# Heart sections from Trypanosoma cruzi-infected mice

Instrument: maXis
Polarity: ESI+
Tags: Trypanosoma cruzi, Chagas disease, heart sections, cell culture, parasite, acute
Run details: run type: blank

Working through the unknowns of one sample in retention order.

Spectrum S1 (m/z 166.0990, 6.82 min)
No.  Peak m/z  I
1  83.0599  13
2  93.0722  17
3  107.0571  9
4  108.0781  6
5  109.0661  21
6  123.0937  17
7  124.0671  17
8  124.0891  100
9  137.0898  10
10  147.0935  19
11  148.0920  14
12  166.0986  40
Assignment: Precursor loses C2H2O to 124.0891, HNCO to 123.0937. By mass alone: 109.0661 C7H9O+.

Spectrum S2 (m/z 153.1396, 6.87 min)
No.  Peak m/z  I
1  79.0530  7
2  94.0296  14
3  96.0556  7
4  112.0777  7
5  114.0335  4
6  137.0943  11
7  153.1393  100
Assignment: Ion formula C9H17N2+; adduct and structure open. This scan alone may not settle the call.

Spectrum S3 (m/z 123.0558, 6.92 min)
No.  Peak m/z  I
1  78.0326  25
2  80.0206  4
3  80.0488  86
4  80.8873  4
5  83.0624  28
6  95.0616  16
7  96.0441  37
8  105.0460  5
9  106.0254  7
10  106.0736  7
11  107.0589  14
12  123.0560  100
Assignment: [M+H]+ of C6H6N2O, probably Nicotinamide, NC(=O)c1cccnc1. This scan alone may not settle the call. (p = 0.82).
Annotated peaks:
  123.0560 C6H7N2O+ (precursor)
  105.0460 C6H5N2+ (H2O lost)
  96.0441 C5H6NO+ (HCN lost)
  95.0616 C5H7N2+ (CO lost)
  80.0488 C5H6N+ (HNCO lost)
Ranked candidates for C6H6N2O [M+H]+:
  Nicotinamide, NC(=O)c1cccnc1 (0.82)
  Isonicotinamide, NC(=O)c1ccncc1 (0.05)
  something else (0.13)

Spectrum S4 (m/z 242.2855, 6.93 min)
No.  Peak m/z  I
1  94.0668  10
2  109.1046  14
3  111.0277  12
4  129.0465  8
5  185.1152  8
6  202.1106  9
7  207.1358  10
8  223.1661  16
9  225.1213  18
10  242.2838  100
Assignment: Ion formula C16H36N+; adduct and structure open. This scan alone may not settle the call.

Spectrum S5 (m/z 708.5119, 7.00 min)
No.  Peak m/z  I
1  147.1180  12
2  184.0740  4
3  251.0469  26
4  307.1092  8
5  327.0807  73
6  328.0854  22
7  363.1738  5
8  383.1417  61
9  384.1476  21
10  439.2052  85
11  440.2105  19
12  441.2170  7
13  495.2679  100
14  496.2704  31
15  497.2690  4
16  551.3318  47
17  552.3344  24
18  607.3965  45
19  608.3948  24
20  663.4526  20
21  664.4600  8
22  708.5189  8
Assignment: Precursor loses C2H7N to 663.4526. By mass alone: 147.1180 C11H15+.

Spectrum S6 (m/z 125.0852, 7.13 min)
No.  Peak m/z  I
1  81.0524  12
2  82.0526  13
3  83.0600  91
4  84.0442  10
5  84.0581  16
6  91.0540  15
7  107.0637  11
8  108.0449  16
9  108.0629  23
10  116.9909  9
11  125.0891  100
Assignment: By mass alone: 84.0442 C4H6NO+.

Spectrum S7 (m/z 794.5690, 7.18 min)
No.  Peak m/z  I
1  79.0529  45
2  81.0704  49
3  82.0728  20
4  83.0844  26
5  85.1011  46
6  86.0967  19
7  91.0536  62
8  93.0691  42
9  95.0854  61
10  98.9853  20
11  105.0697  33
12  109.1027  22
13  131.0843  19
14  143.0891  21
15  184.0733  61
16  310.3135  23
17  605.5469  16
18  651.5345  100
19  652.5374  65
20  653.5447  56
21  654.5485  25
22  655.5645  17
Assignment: Ion formula C45H81NO8P+; adduct and structure open. This scan alone may not settle the call. (p = 0.98).
Annotated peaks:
  655.5645 C43H75O4+
  105.0697 C8H9+
  98.9853 H4O4P+
  95.0854 C7H11+
  93.0691 C7H9+
  91.0536 C7H7+
  86.0967 C5H12N+
  85.1011 C6H13+
  81.0704 C6H9+

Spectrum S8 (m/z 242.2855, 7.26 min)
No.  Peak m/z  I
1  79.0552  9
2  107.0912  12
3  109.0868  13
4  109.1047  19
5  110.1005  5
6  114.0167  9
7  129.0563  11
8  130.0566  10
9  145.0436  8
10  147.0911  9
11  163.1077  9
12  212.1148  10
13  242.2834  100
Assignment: Ion formula C16H36N+; adduct and structure open. This scan alone may not settle the call.

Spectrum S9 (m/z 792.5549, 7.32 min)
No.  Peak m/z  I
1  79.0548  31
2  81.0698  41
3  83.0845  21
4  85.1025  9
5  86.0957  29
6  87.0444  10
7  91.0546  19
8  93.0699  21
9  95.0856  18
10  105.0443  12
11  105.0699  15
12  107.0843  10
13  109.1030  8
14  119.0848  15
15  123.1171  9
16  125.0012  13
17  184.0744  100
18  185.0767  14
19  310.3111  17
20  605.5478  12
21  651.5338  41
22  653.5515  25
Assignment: Tentative composition C45H79NO8P+. Class: Glycerophospholipids. (p = 0.85).
Annotated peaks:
  653.5515 C43H73O4+
  310.3111 C20H40NO+
  123.1171 C9H15+
  119.0848 C9H11+
  105.0699 C8H9+
  95.0856 C7H11+
  93.0699 C7H9+
  91.0546 C7H7+
  87.0444 C4H7O2+
  86.0957 C5H12N+
  85.1025 C6H13+
  83.0845 C6H11+
  81.0698 C6H9+
  79.0548 C6H7+

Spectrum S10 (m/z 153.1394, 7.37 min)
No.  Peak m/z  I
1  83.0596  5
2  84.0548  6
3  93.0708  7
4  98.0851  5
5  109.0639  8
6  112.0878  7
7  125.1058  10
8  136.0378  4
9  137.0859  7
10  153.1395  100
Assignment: Tentative composition C9H17N2+.

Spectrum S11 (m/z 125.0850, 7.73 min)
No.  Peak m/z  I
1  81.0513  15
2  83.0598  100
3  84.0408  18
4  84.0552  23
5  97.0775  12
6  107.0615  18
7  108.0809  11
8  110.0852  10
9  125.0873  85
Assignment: By mass alone: 108.0809 C7H10N+.

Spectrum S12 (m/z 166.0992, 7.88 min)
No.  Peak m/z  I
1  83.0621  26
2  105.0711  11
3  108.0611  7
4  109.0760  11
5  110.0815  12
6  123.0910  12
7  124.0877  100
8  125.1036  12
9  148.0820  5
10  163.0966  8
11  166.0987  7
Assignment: Precursor loses C2H2O to 124.0877. By mass alone: 109.0760 C6H9N2+, 105.0711 C8H9+.

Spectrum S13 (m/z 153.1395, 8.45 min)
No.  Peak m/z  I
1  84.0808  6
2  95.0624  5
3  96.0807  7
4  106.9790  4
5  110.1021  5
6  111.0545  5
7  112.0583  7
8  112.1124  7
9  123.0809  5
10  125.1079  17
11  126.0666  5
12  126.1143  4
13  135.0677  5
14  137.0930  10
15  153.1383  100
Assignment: Ion formula C9H17N2+; adduct and structure open.

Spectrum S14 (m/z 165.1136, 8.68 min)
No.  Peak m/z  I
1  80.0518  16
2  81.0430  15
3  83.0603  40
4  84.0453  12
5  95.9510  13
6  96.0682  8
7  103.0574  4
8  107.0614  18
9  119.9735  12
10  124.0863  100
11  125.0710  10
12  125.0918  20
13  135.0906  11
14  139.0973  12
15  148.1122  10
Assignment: Ion formula C8H13N4+; adduct and structure open. This scan alone may not settle the call. (p = 0.94).
Annotated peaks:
  139.0973 C6H11N4+ (C2H2 lost)
  124.0863 C6H10N3+ (C2H3N lost)
  107.0614 C6H7N2+ (C2H6N2 lost)
  83.0603 C4H7N2+ (C4H6N2 lost)

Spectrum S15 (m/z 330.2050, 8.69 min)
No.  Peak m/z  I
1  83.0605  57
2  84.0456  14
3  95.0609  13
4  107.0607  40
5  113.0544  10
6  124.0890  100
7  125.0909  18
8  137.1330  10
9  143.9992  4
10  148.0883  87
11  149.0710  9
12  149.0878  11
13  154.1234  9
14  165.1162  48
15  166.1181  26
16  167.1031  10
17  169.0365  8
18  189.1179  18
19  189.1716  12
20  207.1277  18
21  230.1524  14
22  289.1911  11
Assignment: By mass alone: 137.1330 C10H17+, 95.0609 C5H7N2+, 84.0456 C4H6NO+, 83.0605 C4H7N2+.

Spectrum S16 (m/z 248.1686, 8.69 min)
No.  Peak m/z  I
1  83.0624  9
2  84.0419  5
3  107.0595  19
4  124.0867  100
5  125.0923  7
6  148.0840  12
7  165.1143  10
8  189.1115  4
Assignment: Ion formula C12H19N6+; adduct and structure open. The selected precursor is its M+1 isotope peak. (p = 0.93)

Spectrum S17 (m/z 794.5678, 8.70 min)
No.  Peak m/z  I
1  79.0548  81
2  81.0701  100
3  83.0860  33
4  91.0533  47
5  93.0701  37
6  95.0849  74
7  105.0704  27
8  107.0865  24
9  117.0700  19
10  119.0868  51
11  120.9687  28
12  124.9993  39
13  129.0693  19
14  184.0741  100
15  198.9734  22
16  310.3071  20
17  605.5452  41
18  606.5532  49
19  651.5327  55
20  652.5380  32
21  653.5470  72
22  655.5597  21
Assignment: Tentative composition C45H81NO8P+. (p = 0.80).
Annotated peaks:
  129.0693 C10H9+
  120.9687 C2H2O4P+
  119.0868 C9H11+
  117.0700 C9H9+
  107.0865 C8H11+
  105.0704 C8H9+
  95.0849 C7H11+
  93.0701 C7H9+
  91.0533 C7H7+
  83.0860 C6H11+
  81.0701 C6H9+
  79.0548 C6H7+

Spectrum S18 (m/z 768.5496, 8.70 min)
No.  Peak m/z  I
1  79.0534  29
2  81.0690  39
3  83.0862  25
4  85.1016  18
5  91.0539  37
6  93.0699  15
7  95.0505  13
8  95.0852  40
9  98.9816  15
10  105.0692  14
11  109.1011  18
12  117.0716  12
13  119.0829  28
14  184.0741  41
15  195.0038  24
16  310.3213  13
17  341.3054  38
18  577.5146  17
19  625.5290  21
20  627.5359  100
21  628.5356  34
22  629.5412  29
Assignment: Tentative composition C43H79NO8P+. Class: Glycerophospholipids. (p = 0.83).
Annotated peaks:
  627.5359 C41H71O4+
  341.3054 C21H41O3+
  109.1011 C8H13+
  105.0692 C8H9+
  95.0852 C7H11+
  95.0505 C6H7O+
  93.0699 C7H9+
  91.0539 C7H7+
  85.1016 C6H13+
  83.0862 C6H11+
  81.0690 C6H9+
  79.0534 C6H7+

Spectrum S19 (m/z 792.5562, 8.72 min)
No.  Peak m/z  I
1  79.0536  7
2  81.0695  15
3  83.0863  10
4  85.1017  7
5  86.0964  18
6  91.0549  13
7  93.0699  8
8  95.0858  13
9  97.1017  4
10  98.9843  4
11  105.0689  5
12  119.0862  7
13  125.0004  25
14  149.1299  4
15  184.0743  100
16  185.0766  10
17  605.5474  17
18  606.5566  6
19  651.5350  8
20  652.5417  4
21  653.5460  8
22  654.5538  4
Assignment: By mass alone: 119.0862 C9H11+, 95.0858 C7H11+, 93.0699 C7H9+, 91.0549 C7H7+, 86.0964 C5H12N+, 85.1017 C6H13+, 83.0863 C6H11+.

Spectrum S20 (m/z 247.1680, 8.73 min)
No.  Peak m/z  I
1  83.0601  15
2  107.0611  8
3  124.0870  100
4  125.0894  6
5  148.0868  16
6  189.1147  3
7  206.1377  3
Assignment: Tentative composition C12H19N6+. (p = 0.74).
Annotated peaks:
  148.0868 C8H10N3+ (C4H9N3 lost)
  124.0870 C6H10N3+
  107.0611 C6H7N2+
  83.0601 C4H7N2+

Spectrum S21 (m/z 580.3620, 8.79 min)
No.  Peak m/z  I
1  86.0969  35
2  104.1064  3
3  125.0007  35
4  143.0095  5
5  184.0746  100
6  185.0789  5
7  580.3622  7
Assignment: C28H55NO9P+; most likely C28H54NO9P as [M+H]+. No structure assigned. (p = 0.92).
Annotated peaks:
  580.3622 C28H55NO9P+ (precursor)
  143.0095 C2H8O5P+
  86.0969 C5H12N+

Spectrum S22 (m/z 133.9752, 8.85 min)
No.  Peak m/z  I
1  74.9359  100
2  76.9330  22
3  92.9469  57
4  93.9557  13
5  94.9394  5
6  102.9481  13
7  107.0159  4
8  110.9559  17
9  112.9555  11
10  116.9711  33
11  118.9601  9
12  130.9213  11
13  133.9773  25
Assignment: Likely inorganic or metal-containing ion. (p = 0.80)
